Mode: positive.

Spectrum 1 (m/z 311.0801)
92.0489  1844 C6H6N+ (*c1ccc(N)cc1)
108.0437  3838 C6H6NO+
127.0495  391
141.0524  464
154.0606  1042 C6H8N3O2+ (*Nc1cc(OC)nc(OC)n1)
155.0677  617
156.0105  3501 C6H6NO2S+ (*S(=O)(=O)c1ccc(N)cc1)
156.0759  10000 C6H10N3O2+ (*Nc1cc(OC)nc(OC)n1)
157.0787  637
173.0578  891
218.0227  883 C6H8N3O4S+ (*S(=O)(=O)Nc1cc(OC)nc(OC)n1)
230.0789  478
245.1024  1048 C12H13N4O2+
311.0797  1394 precursor
Annotation: [M+H]+ of C12H14N4O4S, probably Sulfadimethoxine, COc1cc(NS(=O)(=O)c2ccc(N)cc2)nc(OC)n1. Class: Benzene and substituted derivatives. Observed at 262 s.
Chance of each structure for C12H14N4O4S [M+H]+: Sulfadimethoxine, COc1cc(NS(=O)(=O)c2ccc(N)cc2)nc(OC)n1: 0.79; sulphamoprine, COc1cc(OC)nc(NS(=O)(=O)c2ccc(N)cc2)n1: 0.09; Sulfadoxine, COc1ncnc(NS(=O)(=O)c2ccc(N)cc2)c1OC: 0.05; none of these: 0.07

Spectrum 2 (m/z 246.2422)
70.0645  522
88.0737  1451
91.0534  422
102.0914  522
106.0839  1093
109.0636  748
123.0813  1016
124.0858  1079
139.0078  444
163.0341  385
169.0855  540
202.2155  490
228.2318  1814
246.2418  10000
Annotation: The ion is C14H32NO2+. This scan alone may not settle the call. Observed at 291 s.

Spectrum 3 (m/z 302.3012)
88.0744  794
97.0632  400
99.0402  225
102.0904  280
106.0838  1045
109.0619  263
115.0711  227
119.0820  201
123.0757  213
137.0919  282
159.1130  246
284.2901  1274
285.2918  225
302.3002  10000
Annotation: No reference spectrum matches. No formula scored well. Losses from the precursor: H2O to 284.2901. Small ions: 88.0744 C4H10NO+. Observed at 356 s.

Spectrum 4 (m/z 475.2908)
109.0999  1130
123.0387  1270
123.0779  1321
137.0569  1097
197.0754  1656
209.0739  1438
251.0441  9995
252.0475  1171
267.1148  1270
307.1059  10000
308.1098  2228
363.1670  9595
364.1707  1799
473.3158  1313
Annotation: C28H44O4P+; most likely C28H43O4P as [M+H]+. No structure assigned. Some main peaks are unassigned, so the spectrum may be mixed. Observed at 469 s.

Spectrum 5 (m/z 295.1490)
107.0835  1998
109.0997  2073 C8H13+
123.0408  2046
123.0803  6133
123.1137  1490
137.0961  1647
179.0657  9004
195.0971  2202
235.0931  2128 C9H11N6O2+
235.1290  1586
237.1072  10000
238.1130  1572
293.1313  1830
295.1500  3008
Annotation: Best ion formula, uncertain: C12H19N6O3+. The call may need more than this one scan. Observed at 540 s.
Chance of each structure for C12H18N6O3 [M+H]+: Puromycin aminonucleoside, CN(C)c1ncnc2c1ncn2C1OC(CO)C(N)C1O: 0.44; CN(C)c1ncnc2c1ncn2C1OC(CO)C(O)C1N: 0.03; none of these: 0.53

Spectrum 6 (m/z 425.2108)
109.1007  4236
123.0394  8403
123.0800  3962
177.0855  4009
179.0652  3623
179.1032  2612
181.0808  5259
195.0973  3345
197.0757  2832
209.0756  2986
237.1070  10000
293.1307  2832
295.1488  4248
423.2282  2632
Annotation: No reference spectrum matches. Tentative formulas, best first: C21H33N2O5S+ (score 0.09, explains 92%). Observed at 547 s.

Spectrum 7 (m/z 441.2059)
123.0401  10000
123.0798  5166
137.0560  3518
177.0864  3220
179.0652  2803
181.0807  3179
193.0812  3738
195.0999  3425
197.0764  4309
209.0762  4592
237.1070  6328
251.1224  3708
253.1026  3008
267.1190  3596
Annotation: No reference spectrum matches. Tentative formulas, best first: C21H33N2O6S+ (score 0.09, explains 100%). Observed at 547 s.

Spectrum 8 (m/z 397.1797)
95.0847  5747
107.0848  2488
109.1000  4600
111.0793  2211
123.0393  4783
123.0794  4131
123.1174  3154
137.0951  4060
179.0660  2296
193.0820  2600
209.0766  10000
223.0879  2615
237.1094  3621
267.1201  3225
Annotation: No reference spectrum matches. No formula scored well. Small ions: 123.1174 C9H15+. Observed at 555 s.

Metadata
Species: Homo sapiens
Instrument: maXis
Run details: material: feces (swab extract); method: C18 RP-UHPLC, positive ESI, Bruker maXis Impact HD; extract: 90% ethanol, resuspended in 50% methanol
Study: feeding study
Accession: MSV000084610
